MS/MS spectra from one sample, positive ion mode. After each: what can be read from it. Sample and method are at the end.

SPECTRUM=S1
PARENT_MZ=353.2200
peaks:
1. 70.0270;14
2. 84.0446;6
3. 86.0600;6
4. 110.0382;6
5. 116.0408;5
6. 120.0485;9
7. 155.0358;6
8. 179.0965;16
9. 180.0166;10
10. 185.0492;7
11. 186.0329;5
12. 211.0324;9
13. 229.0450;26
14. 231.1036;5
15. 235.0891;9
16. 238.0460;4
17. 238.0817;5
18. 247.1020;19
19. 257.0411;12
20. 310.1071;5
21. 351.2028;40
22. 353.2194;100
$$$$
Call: Low-mass fragments fit 86.0600 C4H8NO+, 84.0446 C4H6NO+. Often a marker: 84.0446 (glutamate or glutamine fragment); isomers are possible. Retention 3.8 min.

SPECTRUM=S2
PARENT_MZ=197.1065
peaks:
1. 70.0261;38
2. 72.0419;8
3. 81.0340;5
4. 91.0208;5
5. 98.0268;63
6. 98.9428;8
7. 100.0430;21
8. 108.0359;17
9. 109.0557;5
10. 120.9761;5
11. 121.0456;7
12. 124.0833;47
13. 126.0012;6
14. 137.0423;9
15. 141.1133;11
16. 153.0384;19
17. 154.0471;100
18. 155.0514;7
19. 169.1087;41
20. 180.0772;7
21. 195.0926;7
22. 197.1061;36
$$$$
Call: Not annotated. Retention 4.1 min.

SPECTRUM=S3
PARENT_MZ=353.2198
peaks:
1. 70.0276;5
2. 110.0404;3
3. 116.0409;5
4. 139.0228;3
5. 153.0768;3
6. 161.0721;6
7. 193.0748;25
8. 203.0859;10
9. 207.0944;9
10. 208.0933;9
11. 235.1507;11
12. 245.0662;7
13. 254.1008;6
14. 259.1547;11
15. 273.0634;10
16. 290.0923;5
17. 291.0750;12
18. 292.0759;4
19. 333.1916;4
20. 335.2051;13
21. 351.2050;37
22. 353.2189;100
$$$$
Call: Low-mass fragments fit 153.0768 C6H9N4O+. Retention 4.1 min.

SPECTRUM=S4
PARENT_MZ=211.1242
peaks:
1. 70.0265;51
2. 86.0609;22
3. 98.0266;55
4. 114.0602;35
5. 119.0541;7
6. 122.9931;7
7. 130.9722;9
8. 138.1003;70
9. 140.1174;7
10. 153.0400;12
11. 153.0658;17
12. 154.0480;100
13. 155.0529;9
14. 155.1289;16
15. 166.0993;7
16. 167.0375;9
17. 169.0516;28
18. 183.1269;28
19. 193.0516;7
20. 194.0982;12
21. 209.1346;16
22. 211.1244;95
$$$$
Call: Losses from the precursor: NH3 to 194.0982. Retention 4.1 min.

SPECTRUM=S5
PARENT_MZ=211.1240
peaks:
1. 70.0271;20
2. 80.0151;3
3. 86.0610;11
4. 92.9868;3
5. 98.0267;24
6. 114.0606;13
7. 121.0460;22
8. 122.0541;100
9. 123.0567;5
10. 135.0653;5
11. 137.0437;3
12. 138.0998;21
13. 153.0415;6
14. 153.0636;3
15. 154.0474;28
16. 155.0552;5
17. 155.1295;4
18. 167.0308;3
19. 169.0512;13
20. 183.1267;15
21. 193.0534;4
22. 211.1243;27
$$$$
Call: Unknown. Retention 4.2 min.

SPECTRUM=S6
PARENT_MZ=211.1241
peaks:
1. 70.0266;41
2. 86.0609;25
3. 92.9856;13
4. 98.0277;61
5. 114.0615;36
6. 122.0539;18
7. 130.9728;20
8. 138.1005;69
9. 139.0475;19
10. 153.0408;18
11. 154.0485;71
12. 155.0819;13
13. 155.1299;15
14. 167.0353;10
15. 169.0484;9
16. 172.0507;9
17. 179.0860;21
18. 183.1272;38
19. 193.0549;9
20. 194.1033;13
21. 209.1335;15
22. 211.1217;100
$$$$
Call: Unknown. Retention 4.3 min.

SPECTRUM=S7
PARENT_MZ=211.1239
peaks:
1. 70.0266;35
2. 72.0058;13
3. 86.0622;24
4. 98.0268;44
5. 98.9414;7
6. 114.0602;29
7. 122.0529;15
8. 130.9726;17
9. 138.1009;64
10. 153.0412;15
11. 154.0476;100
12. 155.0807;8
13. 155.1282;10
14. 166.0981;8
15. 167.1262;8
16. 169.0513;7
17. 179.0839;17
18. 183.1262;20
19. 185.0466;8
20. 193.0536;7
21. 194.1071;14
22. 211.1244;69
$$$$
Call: Unknown. Retention 4.4 min.

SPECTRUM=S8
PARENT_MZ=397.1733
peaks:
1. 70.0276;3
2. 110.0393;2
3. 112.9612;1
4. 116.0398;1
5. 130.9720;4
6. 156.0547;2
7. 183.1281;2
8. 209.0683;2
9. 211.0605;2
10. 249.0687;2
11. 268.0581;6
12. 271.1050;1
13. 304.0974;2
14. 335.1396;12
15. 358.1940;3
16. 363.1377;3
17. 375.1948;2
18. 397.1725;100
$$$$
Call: Ion formula probably C20H26N2NaO5+. This scan alone may not settle the call. Retention 4.6 min.

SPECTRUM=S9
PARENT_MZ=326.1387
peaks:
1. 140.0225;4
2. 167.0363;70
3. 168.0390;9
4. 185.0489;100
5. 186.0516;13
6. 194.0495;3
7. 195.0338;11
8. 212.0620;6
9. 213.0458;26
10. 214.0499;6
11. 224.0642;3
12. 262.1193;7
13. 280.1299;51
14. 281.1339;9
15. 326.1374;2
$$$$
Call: Likely formula C19H19NO4 ([M+H]+, ion C19H20NO4+). Retention 4.6 min.

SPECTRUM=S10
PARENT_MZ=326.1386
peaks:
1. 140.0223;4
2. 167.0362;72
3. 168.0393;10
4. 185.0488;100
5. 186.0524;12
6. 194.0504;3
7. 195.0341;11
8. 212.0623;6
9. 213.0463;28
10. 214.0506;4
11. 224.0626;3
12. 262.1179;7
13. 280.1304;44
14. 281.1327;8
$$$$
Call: Likely formula C19H19NO4 ([M+H]+, ion C19H20NO4+). Retention 4.6 min.

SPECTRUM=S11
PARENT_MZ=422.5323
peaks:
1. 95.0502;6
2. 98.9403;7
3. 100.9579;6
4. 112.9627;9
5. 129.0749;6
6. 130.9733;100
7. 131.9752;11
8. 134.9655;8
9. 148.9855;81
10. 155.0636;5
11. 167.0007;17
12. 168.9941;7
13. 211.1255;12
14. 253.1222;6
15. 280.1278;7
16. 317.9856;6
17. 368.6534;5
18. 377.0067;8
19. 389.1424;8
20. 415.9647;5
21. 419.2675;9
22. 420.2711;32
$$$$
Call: Reads as inorganic or metal-containing ion. Retention 4.7 min.

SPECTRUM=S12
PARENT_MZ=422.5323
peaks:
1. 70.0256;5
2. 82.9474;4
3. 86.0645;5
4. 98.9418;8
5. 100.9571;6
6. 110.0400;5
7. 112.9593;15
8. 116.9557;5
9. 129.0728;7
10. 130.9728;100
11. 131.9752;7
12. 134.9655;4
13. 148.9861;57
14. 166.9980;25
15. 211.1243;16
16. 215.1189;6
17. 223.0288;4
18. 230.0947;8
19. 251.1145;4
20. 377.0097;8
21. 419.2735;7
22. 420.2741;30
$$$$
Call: Reads as inorganic or metal-containing ion. Retention 4.8 min.

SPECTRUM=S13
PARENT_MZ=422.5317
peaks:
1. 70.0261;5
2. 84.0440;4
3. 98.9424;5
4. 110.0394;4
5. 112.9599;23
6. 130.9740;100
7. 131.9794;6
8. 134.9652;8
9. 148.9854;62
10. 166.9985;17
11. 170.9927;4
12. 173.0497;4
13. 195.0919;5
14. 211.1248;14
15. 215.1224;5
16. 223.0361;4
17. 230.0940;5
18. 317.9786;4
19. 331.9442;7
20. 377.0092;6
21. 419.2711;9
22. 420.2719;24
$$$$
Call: Reads as inorganic or metal-containing ion. Retention 4.8 min.

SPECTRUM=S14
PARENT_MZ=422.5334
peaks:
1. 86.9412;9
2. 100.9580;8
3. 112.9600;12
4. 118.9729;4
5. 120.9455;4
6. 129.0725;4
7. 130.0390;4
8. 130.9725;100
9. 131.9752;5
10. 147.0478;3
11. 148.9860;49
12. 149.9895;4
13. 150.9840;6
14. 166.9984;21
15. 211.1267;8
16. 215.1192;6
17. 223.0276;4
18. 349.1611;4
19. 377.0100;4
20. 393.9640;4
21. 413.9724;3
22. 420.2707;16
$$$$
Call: Reads as inorganic or metal-containing ion. Retention 4.8 min.

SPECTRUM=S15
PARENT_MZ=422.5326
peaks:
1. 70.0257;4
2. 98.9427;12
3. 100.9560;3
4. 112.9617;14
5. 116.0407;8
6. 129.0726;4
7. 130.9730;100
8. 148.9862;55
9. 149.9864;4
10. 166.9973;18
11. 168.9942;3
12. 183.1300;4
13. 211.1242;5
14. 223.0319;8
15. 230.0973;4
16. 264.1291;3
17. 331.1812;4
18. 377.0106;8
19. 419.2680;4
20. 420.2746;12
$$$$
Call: Reads as inorganic or metal-containing ion. Retention 4.9 min.

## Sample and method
Species named by the depositors: Skin microbe isolates
MS platform: impact HD
Setting: human skin isolate
Material: culture extract of skin isolate
Extract: SPE HLB, 100% MeOH elution
Medium: TSB
Title: Human Skin Microbiome Isolates
Accession: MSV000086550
